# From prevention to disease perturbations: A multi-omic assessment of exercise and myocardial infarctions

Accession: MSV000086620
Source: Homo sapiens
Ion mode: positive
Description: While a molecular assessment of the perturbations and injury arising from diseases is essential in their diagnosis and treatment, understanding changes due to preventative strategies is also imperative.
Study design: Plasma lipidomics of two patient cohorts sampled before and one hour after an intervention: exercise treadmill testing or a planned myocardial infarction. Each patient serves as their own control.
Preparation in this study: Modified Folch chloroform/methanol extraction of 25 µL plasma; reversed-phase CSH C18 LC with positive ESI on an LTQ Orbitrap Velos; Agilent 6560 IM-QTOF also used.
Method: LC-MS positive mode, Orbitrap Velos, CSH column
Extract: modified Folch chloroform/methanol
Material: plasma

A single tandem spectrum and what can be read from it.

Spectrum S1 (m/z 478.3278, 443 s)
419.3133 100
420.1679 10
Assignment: Ion formula C24H49NO6P+; adduct and structure open. This scan alone may not settle the call.
